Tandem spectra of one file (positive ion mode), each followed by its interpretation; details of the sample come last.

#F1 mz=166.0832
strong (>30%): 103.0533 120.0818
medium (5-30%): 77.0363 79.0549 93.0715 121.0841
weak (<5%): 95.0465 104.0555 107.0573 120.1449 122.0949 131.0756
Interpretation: C9H12NO2+; most likely C9H11NO2 as [M+H]+. No structure assigned. Elutes at 71 s.
Fragment ions: m/z 122.0949 C8H12N+ (loss of CO2); m/z 120.0818 C8H10N+ (loss of CH2O2); m/z 103.0533 C8H7+ (loss of CH5NO2); m/z 93.0715 C7H9+ (loss of C2H3NO2); m/z 79.0549 C6H7+ (loss of C3H5NO2)
Chance of each structure for C9H11NO2 [M+H]+: Phenylalanine, NC(Cc1ccccc1)C(=O)O 29%; other 71%

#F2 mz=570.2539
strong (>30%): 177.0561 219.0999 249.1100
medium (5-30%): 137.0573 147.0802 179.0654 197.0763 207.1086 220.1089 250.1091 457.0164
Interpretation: Ion formula probably C27H40NO12+. Elutes at 315 s.
Fragment ions: m/z 250.1091 C13H16NO4+; m/z 249.1100 C14H17O4+; m/z 219.0999 C13H15O3+; m/z 177.0561 C10H9O3+; m/z 147.0802 C10H11O+
Chance of each structure for C27H36O12 [M+NH4]+: COc1cc2c(cc1OC1OC(CO)C(O)C(O)C1O)C(c1cc(OC)c(O)c(OC)c1)C(CO)C(CO)C2 9%; COc1cc(C2c3c(cc(OC)c(OC4OCC(O)C(O)C4O)c3OC)CC(CO)C2CO)cc(OC)c1O 3%; Lyoniside, COc1cc(C2c3c(cc(OC)c(O)c3OC)CC(CO)C2COC2OCC(O)C(O)C2O)cc(OC)c1O 3%; other 85%

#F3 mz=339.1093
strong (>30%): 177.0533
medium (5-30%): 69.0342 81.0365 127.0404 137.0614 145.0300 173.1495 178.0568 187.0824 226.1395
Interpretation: Tentatively HY-N2723, COc1cc(C=CC(=O)OCC2OC(O)C(O)C(O)C2O)ccc1O or a related isomer (C16H20O9, [M+H-H2O]+). Class: Cinnamic acids and derivatives. Elutes at 421 s.
Fragment ions: m/z 177.0533 C10H9O3+ (loss of C6H10O5); m/z 145.0300 C9H5O2+ (loss of C7H14O6); m/z 137.0614 C8H9O2+; m/z 127.0404 C6H7O3+; m/z 69.0342 C4H5O+
Chance of each structure for C16H20O9 [M+H-H2O]+: HY-N2723, COc1cc(C=CC(=O)OCC2OC(O)C(O)C(O)C2O)ccc1O 9%; Feruloyl Hexoside, COc1cc(C=CC(=O)OC2OC(CO)C(O)C(O)C2O)ccc1O 9%; other 82%

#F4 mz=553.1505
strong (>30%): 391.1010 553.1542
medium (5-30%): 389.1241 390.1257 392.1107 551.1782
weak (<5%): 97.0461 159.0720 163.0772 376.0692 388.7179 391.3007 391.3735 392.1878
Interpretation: Ion formula probably C25H29O14+. Elutes at 468 s.
Fragment ions: m/z 553.1542 C25H29O14+ precursor; m/z 391.1010 C19H19O9+ (loss of C6H10O5)
Chance of each structure for C25H28O14 [M+H]+: 6-Hydroxymyricetin 3,6,3',5'-tetramethyl ether 7-glucoside, COc1cc(-c2oc3cc(OC4OC(CO)C(O)C(O)C4O)c(OC)c(O)c3c(=O)c2OC)cc(OC)c1O 38%; other 62%

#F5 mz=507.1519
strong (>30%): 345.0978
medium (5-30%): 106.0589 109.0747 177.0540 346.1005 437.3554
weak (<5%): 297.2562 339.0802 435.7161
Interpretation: Tentatively COc1cc(-c2cc(=O)c3c(O)c(OC)c(OC)cc3o2)ccc1OC1OC(CO)C(O)C(O)C1O or a related isomer (C24H26O12, [M+H]+). Elutes at 484 s.
Fragment ions: m/z 345.0978 C18H17O7+ (loss of C6H10O5); m/z 177.0540 C10H9O3+

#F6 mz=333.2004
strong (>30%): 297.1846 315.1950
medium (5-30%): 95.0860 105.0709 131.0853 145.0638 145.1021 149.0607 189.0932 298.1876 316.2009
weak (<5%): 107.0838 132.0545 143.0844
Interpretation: Reads as metal adduct ion. Elutes at 692 s.

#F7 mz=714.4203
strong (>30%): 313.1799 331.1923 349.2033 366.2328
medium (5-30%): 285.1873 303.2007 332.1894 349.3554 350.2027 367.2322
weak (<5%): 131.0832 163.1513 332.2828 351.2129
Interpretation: Ion formula probably C40H60NO10+. Elutes at 715 s.
Fragment ions: m/z 367.2322 C17H35O8+; m/z 332.2828 C18H38NO4+; m/z 331.1923 C20H27O4+; m/z 313.1799 C20H25O3+; m/z 285.1873 C19H25O2+

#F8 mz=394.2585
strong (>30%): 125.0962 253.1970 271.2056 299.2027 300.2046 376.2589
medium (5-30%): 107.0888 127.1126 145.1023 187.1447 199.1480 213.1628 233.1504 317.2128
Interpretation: Ion formula probably C22H36NO5+. Elutes at 894 s.
Fragment ions: m/z 317.2128 C20H29O3+ (loss of C2H7NO2); m/z 299.2027 C20H27O2+ (loss of C2H9NO3); m/z 271.2056 C19H27O+ (loss of C3H9NO4); m/z 253.1970 C19H25+ (loss of C3H11NO5); m/z 213.1628 C16H21+ (loss of C6H15NO5); m/z 199.1480 C15H19+ (loss of C7H17NO5); m/z 145.1023 C11H13+; m/z 127.1126 C8H15O+; m/z 125.0962 C8H13O+

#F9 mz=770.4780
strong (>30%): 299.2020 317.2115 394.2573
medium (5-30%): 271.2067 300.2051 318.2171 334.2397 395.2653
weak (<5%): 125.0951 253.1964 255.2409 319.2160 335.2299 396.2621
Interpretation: Ion formula probably C44H68NO10+. Elutes at 897 s.
Fragment ions: m/z 395.2653 C19H39O8+; m/z 394.2573 C22H36NO5+; m/z 334.2397 C20H32NO3+; m/z 317.2115 C20H29O3+; m/z 299.2020 C20H27O2+; m/z 271.2067 C19H27O+

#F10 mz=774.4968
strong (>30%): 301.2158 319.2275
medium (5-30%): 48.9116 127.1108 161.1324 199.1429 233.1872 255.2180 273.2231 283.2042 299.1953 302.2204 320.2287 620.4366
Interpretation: Ion formula probably C40H73NO11P+. Elutes at 1167 s.
Fragment ions: m/z 319.2275 C20H31O3+; m/z 301.2158 C20H29O2+; m/z 273.2231 C19H29O+; m/z 233.1872 C16H25O+; m/z 161.1324 C12H17+; m/z 127.1108 C8H15O+

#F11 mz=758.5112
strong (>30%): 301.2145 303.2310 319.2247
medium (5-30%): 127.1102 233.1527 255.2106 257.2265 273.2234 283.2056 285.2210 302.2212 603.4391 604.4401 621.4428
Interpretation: Ion formula probably C44H72NO9+. Elutes at 1352 s.
Fragment ions: m/z 621.4428 C36H61O8+ (loss of C8H11NO); m/z 604.4401 C32H62NO9+ (loss of C12H10); m/z 603.4391 C33H63O9+ (loss of C11H9N); m/z 319.2247 C20H31O3+; m/z 303.2310 C20H31O2+; m/z 301.2145 C20H29O2+; m/z 285.2210 C20H29O+; m/z 283.2056 C20H27O+; m/z 273.2234 C19H29O+; m/z 257.2265 C19H29+; m/z 255.2106 C19H27+; m/z 233.1527 C15H21O2+; m/z 127.1102 C8H15O+

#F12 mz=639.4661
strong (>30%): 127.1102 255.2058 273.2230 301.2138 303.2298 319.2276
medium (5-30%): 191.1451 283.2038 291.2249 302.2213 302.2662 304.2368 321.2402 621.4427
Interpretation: Ion formula probably C40H63O6+. A better scan would help confirm this. Elutes at 1368 s.
Fragment ions: m/z 321.2402 C20H33O3+; m/z 319.2276 C20H31O3+; m/z 303.2298 C20H31O2+; m/z 301.2138 C20H29O2+; m/z 283.2038 C20H27O+; m/z 273.2230 C19H29O+; m/z 191.1451 C13H19O+; m/z 127.1102 C8H15O+

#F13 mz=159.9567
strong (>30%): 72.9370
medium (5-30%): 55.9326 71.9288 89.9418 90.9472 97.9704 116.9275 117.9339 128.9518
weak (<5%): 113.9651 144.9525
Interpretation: Reads as inorganic or metal-containing ion. Elutes at 1681 s.

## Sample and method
Source: Eremophila obliquisepala
Instrument: micrOTOF-Q II
Sample metadata: setting: eremean; phylogenetic clade: h12; material: leaf extract
Study: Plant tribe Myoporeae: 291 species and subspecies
